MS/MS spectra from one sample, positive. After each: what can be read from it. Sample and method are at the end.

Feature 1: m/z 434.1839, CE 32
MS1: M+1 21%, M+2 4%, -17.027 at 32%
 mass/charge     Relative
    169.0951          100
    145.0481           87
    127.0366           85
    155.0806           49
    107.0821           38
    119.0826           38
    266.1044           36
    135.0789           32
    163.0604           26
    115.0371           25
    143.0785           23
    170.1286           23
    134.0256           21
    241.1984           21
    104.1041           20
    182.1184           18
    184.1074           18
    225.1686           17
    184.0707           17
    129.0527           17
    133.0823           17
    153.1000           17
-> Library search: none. No confident formula. By mass alone: 169.0951 C8H13N2O2+, 145.0481 C6H9O4+, 135.0789 C9H11O+. RT 440 s.

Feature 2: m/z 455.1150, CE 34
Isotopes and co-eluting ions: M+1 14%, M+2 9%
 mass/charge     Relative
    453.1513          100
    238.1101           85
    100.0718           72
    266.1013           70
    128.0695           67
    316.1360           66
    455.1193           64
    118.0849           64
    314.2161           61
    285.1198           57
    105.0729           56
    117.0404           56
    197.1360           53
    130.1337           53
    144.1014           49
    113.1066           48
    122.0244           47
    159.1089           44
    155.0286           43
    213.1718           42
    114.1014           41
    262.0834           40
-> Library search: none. No confident formula. By mass alone: 128.0695 C6H10NO2+, 118.0849 C5H12NO2+, 114.1014 C5H12N3+, 113.1066 C6H13N2+. RT 435 s.

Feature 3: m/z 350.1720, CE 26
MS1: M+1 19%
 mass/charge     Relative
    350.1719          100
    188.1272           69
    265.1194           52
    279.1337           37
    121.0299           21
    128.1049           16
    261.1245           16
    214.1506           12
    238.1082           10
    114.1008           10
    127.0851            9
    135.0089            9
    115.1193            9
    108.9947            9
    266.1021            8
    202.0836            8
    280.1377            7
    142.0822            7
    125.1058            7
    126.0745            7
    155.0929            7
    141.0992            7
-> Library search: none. No confident formula. By mass alone: 127.0851 C6H11N2O+, 125.1058 C7H13N2+. RT 439 s.

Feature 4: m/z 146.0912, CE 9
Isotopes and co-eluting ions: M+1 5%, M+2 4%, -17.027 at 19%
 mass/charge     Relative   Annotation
    146.0904          100 C5H12N3O2+ (precursor)
    104.0701           14  C4H10NO2+
    128.0803            9  C5H10N3O+
    129.0636            8  C5H9N2O2+
    111.0532            5   C5H7N2O+
    112.0756            2
-> Likely formula C5H11N3O2 ([M+H]+, ion C5H12N3O2+). (p = 0.85). RT 425 s.
Possible structures for C5H11N3O2 [M+H]+ (probability): 4-guanidinobutanoic acid, NC(N)=NCCCC(=O)O: 37% | something else: 63%

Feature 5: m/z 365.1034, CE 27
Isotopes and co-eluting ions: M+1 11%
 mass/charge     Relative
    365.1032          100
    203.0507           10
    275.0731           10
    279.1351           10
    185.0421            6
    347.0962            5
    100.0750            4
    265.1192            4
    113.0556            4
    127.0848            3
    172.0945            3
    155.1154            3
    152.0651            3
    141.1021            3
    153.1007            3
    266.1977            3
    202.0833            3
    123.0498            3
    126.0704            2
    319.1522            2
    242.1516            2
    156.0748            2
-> Ion formula C12H22NaO11+; adduct and structure open. A better scan would help confirm this. RT 431 s.

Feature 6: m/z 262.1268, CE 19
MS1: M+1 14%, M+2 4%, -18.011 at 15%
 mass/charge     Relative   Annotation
    216.1209          100 C10H18NO4+
    244.1130           57
    198.1109           52 C10H16NO3+
    130.0868           44
    150.0895           42   C9H12NO+
    196.0929           42
    262.1256           27 C11H20NO6+ (precursor)
    217.1250           27
    118.0851           26  C5H12NO2+
    243.1029           24
    154.0841           24  C8H12NO2+
    152.1044           22
    114.0903           22   C6H12NO+
    202.0878           15
    112.0353           14
    147.0937           13
    103.0374           13    C4H7O3+
    129.0166           13    C5H5O4+
    161.0676           12
    100.0752           12   C5H10NO+
    112.1097           11
    145.0487           10    C6H9O4+
-> Best ion formula, uncertain: C11H20NO6+. Class: Carboxylic acids and derivatives. (p = 0.88). RT 419 s.

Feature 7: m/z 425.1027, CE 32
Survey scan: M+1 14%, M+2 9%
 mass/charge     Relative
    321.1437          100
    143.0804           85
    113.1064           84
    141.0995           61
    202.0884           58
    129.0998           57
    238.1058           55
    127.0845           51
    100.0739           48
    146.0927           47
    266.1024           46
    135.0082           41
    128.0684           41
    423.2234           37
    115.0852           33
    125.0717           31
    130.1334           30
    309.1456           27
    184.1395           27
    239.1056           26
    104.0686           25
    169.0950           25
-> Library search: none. No confident formula. By mass alone: 169.0950 C8H13N2O2+, 143.0804 C6H11N2O2+, 115.0852 C5H11N2O+, 113.1064 C6H13N2+. RT 415 s.

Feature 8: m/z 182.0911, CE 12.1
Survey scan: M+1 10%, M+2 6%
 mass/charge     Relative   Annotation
    109.0754          100    C6H9N2+
    182.0897           75 C8H12N3O2+ (precursor)
    136.0857           45   C7H10N3+
    154.0641           19
    137.0896           11
    138.1014           11   C7H12N3+
    111.0898            9   C6H11N2+
    152.0462            7
    121.0999            4
    123.0692            4
    137.1044            3
    165.0410            3
-> Best ion formula, uncertain: C8H12N3O2+. This spectrum alone may not be enough to confirm it. (p = 0.84). RT 428 s.
Possible structures for C8H11N3O2 [M+H]+ (probability): CC1NC(C(=O)O)Cc2[nH]cnc21: 24% | CC1(C(=O)O)Cc2nc[nH]c2CN1: 4% | something else: 72%

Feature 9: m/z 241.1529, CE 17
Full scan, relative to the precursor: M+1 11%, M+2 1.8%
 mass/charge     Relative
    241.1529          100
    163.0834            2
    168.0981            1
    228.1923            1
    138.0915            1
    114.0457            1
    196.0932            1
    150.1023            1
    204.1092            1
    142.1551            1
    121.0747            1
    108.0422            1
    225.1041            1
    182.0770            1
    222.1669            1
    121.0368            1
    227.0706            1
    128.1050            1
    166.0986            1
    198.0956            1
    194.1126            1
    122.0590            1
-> Ion formula C12H21N2O3+; adduct and structure open. A better scan would help confirm this. RT 412 s.

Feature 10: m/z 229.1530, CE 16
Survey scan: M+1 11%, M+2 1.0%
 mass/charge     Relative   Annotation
    229.1531          100 C11H21N2O3+ (precursor)
    142.0857           27  C7H12NO2+
    182.0775            8
    124.0736            6   C7H10NO+
    114.0537            5   C5H8NO2+
    170.0834            3
    116.0708            2
    183.0834            1
    181.0723            1
    143.0874            1
    127.1105            1
-> [M+H]+ of C11H20N2O3; best candidate, uncertain: Tmap, CC(C(=O)N1CCCC1C(=O)[O-])[N+](C)(C)C. A better scan would help confirm this. (p = 0.67). RT 412 s.
Possible structures for C11H20N2O3 [M+H]+ (probability): Tmap, CC(C(=O)N1CCCC1C(=O)[O-])[N+](C)(C)C: 67% | something else: 33%

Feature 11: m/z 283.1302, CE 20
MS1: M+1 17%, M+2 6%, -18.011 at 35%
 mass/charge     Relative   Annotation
    229.0982          100 C10H17N2O2S+
    101.0704           94   C4H9N2O+
    266.1035           94 C10H20NO5S+
    247.1086           81 C10H19N2O3S+
    100.0746           81   C5H10NO+
    121.0300           68   C4H9O2S+
    176.0730           63 C7H14NO2S+
    135.0091           58   C4H7O3S+
    283.1297           47 C10H23N2O5S+ (precursor)
    238.1072           43
    112.0859           43
    146.0778           37
    102.0907           37   C5H12NO+
    101.0390           36
    109.0730           32
    100.0438           31
    120.0785           30
    102.0533           29   C4H8NO2+
    265.1225           28
    104.1049           25
    144.0631           25  C6H10NO3+
    103.0331           24
-> Likely formula C10H22N2O5S ([M+H]+, ion C10H23N2O5S+). A better scan would help confirm this. (p = 0.72). RT 432 s.

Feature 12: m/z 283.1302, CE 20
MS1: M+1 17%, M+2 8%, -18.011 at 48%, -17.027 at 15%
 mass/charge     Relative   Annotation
    247.1093          100 C10H19N2O3S+
    176.0724           65 C7H14NO2S+
    135.0089           55   C4H7O3S+
    121.0302           53   C4H9O2S+
    266.1031           42 C10H20NO5S+
    265.1201           42
    145.0944           33
    229.0965           33
    101.0705           30   C4H9N2O+
    100.0745           27   C5H10NO+
    202.0874           25 C9H16NO2S+
    102.0528           25
    238.1113           21
    181.0747           21
    219.1147           19 C9H19N2O2S+
    177.0547           18
    118.0868           18
    126.1011           18
    265.2100           18
    283.1278           17 C10H23N2O5S+ (precursor)
    103.0371           17    C4H7O3+
    266.2792           16
-> Likely formula C10H22N2O5S ([M+H]+, ion C10H23N2O5S+). (p = 0.73). RT 416 s.

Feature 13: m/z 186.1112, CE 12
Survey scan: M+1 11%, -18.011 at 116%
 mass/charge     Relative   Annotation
    186.1109          100 C9H16NO3+ (precursor)
    142.0849           26  C7H12NO2+
    106.0643           21     C7H8N+
    168.1008           16  C9H14NO2+
    124.0743           12   C7H10NO+
    113.0591            9    C6H9O2+
    116.0683            8
    127.0846            6
    114.0903            6   C6H12NO+
    129.0351            4
    102.0532            4   C4H8NO2+
    127.0022            4
    114.0481            3
    121.0759            3
    127.1224            3
    129.0632            3
    144.0589            2
    113.0844            2
-> Likely formula C9H15NO3 ([M+H]+, ion C9H16NO3+). (p = 0.83). RT 419 s.

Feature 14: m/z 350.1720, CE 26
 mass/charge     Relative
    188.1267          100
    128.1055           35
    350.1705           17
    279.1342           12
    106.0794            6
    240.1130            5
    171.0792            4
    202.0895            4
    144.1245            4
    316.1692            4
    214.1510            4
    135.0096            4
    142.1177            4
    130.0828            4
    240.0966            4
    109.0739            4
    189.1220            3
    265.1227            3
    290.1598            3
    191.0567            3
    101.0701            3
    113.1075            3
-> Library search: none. Tentative formulas, best first: C14H28N3O5S+, score 0.13. By mass alone: 128.1055 C7H14NO+. RT 418 s.

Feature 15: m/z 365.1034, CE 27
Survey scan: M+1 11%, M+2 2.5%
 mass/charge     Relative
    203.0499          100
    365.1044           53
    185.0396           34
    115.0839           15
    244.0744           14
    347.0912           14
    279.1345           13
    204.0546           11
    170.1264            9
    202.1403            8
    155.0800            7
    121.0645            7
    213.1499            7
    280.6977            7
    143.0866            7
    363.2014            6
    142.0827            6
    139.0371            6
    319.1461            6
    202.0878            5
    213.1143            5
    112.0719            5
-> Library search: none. No confident formula. Neutral losses: H2O to 347.0912, C6H12O6 to 185.0396. By mass alone: 155.0800 C7H11N2O2+, 139.0371 C7H7O3+. RT 422 s.

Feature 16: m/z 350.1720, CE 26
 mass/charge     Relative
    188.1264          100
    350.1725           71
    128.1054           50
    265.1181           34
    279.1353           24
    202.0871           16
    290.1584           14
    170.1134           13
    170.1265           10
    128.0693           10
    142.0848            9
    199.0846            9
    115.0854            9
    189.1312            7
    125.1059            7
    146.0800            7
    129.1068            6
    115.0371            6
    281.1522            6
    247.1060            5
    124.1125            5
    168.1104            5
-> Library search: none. No confident formula. By mass alone: 146.0800 C6H12NO3+, 142.0848 C7H12NO2+, 128.1054 C7H14NO+, 128.0693 C6H10NO2+, 125.1059 C7H13N2+, 115.0854 C5H11N2O+. RT 428 s.

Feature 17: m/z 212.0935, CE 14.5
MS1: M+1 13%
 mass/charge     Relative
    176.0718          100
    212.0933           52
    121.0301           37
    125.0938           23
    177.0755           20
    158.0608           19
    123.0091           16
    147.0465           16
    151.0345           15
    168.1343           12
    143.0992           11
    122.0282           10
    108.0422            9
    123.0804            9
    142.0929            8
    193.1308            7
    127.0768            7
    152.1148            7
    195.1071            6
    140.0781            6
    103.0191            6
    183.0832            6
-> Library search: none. No confident formula. Neutral losses: 2 H2O to 176.0718, 3 H2O to 158.0608, C3H9NO2 to 121.0301. RT 429 s.

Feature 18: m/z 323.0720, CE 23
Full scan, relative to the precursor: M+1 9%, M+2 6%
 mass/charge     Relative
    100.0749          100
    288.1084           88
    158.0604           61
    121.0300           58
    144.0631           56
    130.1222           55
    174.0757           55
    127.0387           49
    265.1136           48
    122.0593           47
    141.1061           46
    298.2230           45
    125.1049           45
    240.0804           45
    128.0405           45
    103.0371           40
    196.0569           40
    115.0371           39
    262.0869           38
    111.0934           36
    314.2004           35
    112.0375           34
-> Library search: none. No confident formula. By mass alone: 122.0593 C7H8NO+, 100.0749 C5H10NO+. RT 409 s.

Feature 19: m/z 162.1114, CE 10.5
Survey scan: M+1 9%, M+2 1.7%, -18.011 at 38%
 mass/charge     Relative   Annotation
    162.1110          100 C7H16NO3+ (precursor)
    102.0895           42   C5H12NO+
    103.0361           22
    116.1045           12
    117.0518            7
    121.0728            5
    118.0829            4
    115.0857            3
    114.0603            3
    146.0777            3
    127.0403            2
    134.0078            2
-> Ion formula C7H16NO3+; adduct and structure open. A better scan would help confirm this. (p = 0.98). RT 436 s.

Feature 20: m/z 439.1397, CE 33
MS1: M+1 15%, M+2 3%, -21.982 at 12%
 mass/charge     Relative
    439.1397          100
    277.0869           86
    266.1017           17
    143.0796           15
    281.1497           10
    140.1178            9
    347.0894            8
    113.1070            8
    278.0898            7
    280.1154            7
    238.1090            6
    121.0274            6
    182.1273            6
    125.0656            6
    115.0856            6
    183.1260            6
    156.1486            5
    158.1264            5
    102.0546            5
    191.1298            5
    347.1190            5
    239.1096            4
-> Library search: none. No confident formula. Neutral losses: C6H10O5 to 277.0869. By mass alone: 115.0856 C5H11N2O+. RT 428 s.

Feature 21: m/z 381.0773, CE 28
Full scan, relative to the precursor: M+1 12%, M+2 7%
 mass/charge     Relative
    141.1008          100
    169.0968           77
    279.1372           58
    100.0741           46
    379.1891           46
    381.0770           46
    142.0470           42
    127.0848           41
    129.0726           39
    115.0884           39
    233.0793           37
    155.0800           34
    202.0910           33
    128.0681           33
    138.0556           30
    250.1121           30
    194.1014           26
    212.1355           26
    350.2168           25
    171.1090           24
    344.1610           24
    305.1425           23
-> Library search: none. No confident formula. By mass alone: 155.0800 C7H11N2O2+, 141.1008 C7H13N2O+, 127.0848 C6H11N2O+. RT 422 s.

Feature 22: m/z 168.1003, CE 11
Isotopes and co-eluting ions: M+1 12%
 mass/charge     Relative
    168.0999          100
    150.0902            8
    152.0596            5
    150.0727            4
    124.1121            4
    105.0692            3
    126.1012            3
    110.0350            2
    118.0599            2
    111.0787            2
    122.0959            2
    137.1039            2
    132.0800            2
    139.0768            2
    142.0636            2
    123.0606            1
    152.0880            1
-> Best ion formula, uncertain: C9H14NO2+. RT 423 s.

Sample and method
Species: Homo sapiens
MS platform: Agilent 6550 QTOF
Sample metadata: clinical group: unexplained infertility; method: HILIC positive mode; material: follicular fluid; sample source: Follicular fluid; fertility status: UI
Title: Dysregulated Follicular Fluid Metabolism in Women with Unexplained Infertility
